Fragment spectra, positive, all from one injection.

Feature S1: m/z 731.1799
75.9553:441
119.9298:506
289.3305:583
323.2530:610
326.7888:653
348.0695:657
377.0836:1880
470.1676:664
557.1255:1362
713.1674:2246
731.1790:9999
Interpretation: Tentative composition C32H36NaO18+. Confidence 0.73. Retention 2.0 min.

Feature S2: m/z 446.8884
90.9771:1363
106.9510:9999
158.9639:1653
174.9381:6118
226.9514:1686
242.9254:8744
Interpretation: Likely inorganic or metal-containing ion. Confidence 0.80. Retention 1.8 min.

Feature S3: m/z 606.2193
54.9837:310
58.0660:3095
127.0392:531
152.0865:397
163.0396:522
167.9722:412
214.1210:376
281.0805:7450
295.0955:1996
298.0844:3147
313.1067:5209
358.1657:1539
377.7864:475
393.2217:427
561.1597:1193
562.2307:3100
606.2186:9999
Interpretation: Fragments: 562.2307 C28H36NO11+, 313.1067 C18H17O5+, 281.0805 C17H13O4+, 58.0660 C3H8N+. Likely formula C29H35NO13 ([M+H]+, ion C29H36NO13+). Confidence 0.84. Retention 2.0 min.

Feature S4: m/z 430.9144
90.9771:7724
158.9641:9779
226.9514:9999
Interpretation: Likely inorganic or metal-containing ion. Confidence 0.80. Retention 1.8 min.

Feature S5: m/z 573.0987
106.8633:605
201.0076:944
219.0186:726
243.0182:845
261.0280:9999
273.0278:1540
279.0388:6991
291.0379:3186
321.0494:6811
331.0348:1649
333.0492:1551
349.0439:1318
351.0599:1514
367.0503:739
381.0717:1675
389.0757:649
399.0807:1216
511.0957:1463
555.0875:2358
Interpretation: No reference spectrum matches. Formula candidates: C25H21N2O14+ (score 0.25, explains 93%). Mass differences fit H2O to 555.0875. Retention 1.9 min.

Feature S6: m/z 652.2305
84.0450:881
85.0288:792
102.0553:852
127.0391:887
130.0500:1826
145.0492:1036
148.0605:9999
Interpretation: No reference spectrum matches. Formula candidates: C23H42NO20+ (score 0.66, explains 85%). Under C23H42NO20+: assigned ions: 148.0605 C5H10NO4+, 145.0492 C6H9O4+, 130.0500 C5H8NO3+, 127.0391 C6H7O3+. Retention 1.9 min.

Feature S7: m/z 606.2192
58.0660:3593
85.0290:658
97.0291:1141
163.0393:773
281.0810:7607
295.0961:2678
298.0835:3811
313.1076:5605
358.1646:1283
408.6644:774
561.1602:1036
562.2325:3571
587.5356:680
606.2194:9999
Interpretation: Assigned ions: 313.1076 C18H17O5+, 281.0810 C17H13O4+, 58.0660 C3H8N+. Likely formula C29H35NO13 ([M+H]+, ion C29H36NO13+). Confidence 0.84. Retention 2.1 min.

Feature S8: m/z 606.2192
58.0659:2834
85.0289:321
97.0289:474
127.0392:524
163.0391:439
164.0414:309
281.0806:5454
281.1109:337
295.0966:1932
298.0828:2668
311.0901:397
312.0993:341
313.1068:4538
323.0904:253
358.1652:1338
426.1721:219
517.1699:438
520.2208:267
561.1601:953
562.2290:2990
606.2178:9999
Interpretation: Likely formula C29H35NO13 ([M+H]+, ion C29H36NO13+). Confidence 0.84. Retention 2.0 min.

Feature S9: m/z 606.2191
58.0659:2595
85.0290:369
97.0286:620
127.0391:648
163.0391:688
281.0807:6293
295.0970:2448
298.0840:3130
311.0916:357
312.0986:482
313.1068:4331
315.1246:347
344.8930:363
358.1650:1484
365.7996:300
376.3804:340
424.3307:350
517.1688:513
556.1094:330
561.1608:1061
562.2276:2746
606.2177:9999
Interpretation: Likely formula C29H35NO13 ([M+H]+, ion C29H36NO13+). Confidence 0.84. Retention 2.0 min.

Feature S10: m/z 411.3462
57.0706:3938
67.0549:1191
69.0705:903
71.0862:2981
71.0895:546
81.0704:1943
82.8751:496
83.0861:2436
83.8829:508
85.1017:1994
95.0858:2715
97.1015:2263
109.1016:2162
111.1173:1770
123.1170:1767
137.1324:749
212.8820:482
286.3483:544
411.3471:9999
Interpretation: Tentative composition C25H47O4+. Retention 1.0 min.

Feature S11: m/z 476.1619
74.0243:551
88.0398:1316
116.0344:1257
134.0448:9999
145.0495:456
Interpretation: Composition C16H30NO15+; not identified further. This scan alone may not settle the call. Confidence 0.95. Retention 1.8 min.

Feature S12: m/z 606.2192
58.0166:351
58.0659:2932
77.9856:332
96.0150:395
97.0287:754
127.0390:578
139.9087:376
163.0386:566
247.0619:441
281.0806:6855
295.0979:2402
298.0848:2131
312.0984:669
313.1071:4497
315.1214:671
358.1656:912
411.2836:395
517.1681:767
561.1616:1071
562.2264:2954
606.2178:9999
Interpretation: Likely formula C29H35NO13 ([M+H]+, ion C29H36NO13+). Confidence 0.84. Retention 2.0 min.

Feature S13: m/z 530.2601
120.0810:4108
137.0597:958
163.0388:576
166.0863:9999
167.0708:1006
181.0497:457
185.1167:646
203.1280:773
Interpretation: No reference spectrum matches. Formula candidates: C25H40NO11+ (score 0.88, explains 85%). If right, neutral C25H36O11, [M+NH4]+. Fragments with one fitting formula: 120.0810 C8H10N+. Retention 2.0 min.

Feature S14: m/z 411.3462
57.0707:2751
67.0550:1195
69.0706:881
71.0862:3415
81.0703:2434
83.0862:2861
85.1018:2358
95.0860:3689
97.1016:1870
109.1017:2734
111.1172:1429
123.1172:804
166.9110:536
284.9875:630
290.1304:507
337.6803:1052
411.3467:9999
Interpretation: Tentative composition C25H47O4+. Retention 1.0 min.

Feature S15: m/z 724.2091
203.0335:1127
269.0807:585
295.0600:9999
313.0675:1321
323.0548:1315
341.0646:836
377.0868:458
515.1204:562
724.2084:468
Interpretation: Peaks explained: 515.1204 C25H23O12+, 341.0646 C18H13O7+, 323.0548 C18H11O6+, 295.0600 C17H11O5+, 269.0807 C16H13O4+, 203.0335 C11H7O4+. Likely formula C32H34O18 ([M+NH4]+, ion C32H38NO18+). Confidence 0.76. Retention 2.0 min.
Candidates for C32H34O18 [M+NH4]+, with the chance of each: O=C(OC1CC(O)(C(=O)O)CC(O)C1O)C1=Cc2cc(O)c(O)cc2C(c2ccc(O)c(O)c2)C1C(=O)OC1CC(O)(C(=O)O)CC(O)C1O (0.15); O=C(C=Cc1cc(O)c2c(c1)C(C(=O)OC1CC(O)(C(=O)O)CC(O)C1O)C(c1ccc(O)c(O)c1)O2)OC1CC(O)(C(=O)O)CC(O)C1O (0.06); O=C(C=Cc1ccc(O)c2c1C(C(=O)OC1CC(O)(C(=O)O)CC(O)C1O)C(c1ccc(O)c(O)c1)O2)OC1CC(O)(C(=O)O)CC(O)C1O (0.04); O=C(C=Cc1cc(O)c2c(c1)C(c1ccc(O)c(O)c1)C(C(=O)OC1CC(O)(C(=O)O)CC(O)C1O)O2)OC1CC(O)(C(=O)O)CC(O)C1O (0.04); none of these (0.71)

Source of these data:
Source: Nandina domestica
Mass spectrometer: Orbitrap Fusion
Setting: botanical garden, adult live plants
Material: leaf
Dataset: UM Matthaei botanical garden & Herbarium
Tags: Plant peptides
MassIVE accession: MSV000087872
